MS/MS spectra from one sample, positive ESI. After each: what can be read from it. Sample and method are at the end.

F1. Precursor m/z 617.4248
89.0578:31
121.0631:11 (C8H9O+)
133.0846:33 (C6H13O3+)
147.0790:11 (C10H11O+)
177.1106:24 (C8H17O4+)
221.1360:11 (C10H21O5+)
247.2046:22 (C17H27O+)
291.2298:24 (C19H31O2+)
491.2822:18 (C24H43O10+)
617.4235:100 (C33H61O10+ (precursor))
Annotation?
Likely Nonoxynol-9, CCCCCCCCCc1ccc(OCCOCCOCCOCCOCCOCCOCCOCCOCCO)cc1 or a close isomer (C33H60O10, [M+H]+). Estimated probability 0.88. It comes off at 8.8 min.
Possible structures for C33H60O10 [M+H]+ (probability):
Nonoxynol-9, CCCCCCCCCc1ccc(OCCOCCOCCOCCOCCOCCOCCOCCOCCO)cc1 (37%)
CCC(C)CC(C)(CC)c1ccc(OCCOCCOCCOCCOCCOCCOCCOCCOCCO)cc1 (13%)
CCC(C)CCC(CC)c1ccc(OCCOCCOCCOCCOCCOCCOCCOCCOCCO)cc1 (9%)
CCCCCCC(C)(C)c1ccc(OCCOCCOCCOCCOCCOCCOCCOCCOCCO)cc1 (6%)
none of these (35%)

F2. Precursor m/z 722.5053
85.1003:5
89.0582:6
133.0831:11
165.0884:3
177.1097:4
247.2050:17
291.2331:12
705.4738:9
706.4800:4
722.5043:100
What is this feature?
Mass differences fit NH3 to 705.4738. By mass alone: 85.1003 C6H13+. It comes off at 8.8 min.

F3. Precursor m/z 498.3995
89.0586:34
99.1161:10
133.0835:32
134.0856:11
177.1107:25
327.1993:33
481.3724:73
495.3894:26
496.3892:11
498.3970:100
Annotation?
Ion C25H56NO8+, likely [M+NH4]+ of C25H52O8; structure open. It comes off at 8.7 min.

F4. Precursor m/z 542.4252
89.0582:22 (C4H9O2+)
133.0835:25
177.1117:14 (C8H17O4+)
221.1340:10
371.2264:15 (C16H35O9+)
525.3978:54 (C27H57O9+ (NH3 lost))
526.4042:7
539.4151:27
540.4221:9
542.4254:100
Best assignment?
Ion C27H60NO9+, likely [M+NH4]+ of C27H56O9; structure open. Class: Organooxygen compounds. This scan alone may not settle the call. Estimated probability 0.89. It comes off at 8.7 min.
Possible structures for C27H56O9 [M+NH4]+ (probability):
CCCCCCCCCCCOCCOCCOCCOCCOCCOCCOCCOCCO (38%)
none of these (62%)

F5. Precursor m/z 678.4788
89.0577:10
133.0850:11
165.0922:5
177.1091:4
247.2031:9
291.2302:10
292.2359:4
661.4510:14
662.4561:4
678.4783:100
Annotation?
Mass differences fit NH3 to 661.4510. By mass alone: 133.0850 C6H13O3+. Commonly read as 133.0850 (polyethylene glycol unit), though other structures fit. It comes off at 8.8 min.

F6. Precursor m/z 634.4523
89.0582:18 (C4H9O2+)
133.0853:19 (C6H13O3+)
177.1129:5 (C11H15NO+•)
247.2041:16 (C17H27O+)
291.2311:13
292.2324:4
553.2961:6
617.4274:22
618.4306:7
634.4518:100 (C33H64NO10+ (precursor))
Which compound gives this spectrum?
The ion is C33H64NO10+. Estimated probability 1.00. It comes off at 8.8 min.

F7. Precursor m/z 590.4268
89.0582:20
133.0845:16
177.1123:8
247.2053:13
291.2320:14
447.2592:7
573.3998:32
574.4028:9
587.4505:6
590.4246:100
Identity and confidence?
Unknown. It comes off at 8.8 min.

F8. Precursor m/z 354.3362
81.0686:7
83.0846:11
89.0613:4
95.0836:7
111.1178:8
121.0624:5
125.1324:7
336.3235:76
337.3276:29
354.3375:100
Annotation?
Mass differences fit H2O to 336.3235. By mass alone: 83.0846 C6H11+. It comes off at 8.8 min.

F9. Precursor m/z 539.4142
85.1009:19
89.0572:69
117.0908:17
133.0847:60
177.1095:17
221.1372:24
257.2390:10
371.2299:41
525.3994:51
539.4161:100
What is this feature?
By mass alone: 117.0908 C6H13O2+, 85.1009 C6H13+. It comes off at 8.7 min.

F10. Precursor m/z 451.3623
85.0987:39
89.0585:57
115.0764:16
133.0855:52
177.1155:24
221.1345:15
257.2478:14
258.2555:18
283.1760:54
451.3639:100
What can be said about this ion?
By mass alone: 133.0855 C6H13O3+, 89.0585 C4H9O2+. Commonly read as 133.0855 (polyethylene glycol unit), 89.0585 (polyethylene glycol unit), though other structures fit. It comes off at 8.7 min.

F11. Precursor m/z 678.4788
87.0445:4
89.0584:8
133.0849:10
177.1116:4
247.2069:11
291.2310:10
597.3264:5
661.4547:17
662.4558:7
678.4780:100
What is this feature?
Ion C35H68NO11+, likely [M+NH4]+ of C35H64O11; structure open. It comes off at 8.8 min.

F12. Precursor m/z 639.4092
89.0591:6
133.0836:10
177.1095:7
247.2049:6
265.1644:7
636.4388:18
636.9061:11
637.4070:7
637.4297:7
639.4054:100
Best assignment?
Best ion formula, uncertain: C33H60NaO10+. This ion alone may not settle the call. It comes off at 8.7 min.

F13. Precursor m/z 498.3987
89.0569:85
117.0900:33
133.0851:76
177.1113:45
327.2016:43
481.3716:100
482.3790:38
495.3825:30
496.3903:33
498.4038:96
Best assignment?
By mass alone: 133.0851 C6H13O3+, 117.0900 C6H13O2+. Commonly read as 133.0851 (polyethylene glycol unit), though other structures fit. It comes off at 8.7 min.

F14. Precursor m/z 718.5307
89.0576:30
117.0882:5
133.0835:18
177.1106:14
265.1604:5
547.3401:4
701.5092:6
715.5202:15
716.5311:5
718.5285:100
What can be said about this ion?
The ion is C35H76NO13+. This scan alone may not settle the call. It comes off at 8.7 min.

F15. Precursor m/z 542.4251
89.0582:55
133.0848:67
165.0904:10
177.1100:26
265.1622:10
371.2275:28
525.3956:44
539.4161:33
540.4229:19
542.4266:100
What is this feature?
Mass differences fit NH3 to 525.3956. By mass alone: 165.0904 C10H13O2+, 133.0848 C6H13O3+. Commonly read as 133.0848 (polyethylene glycol unit), though other structures fit. It comes off at 8.7 min.

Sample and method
Species named by the depositors: Sediment community
MS platform: maXis
Study design: Standards and controls accompanying a study of the metabolome of Belizean sediment. The runs include pure compound standards, a resin blank and sediment extracts made with different solvents.
Sample: material: sediment extract; method: maXis
Data set: Standards and Controls Relating to Belizean Sediment Metabolome Analysis
Tags: Sediment metabolome
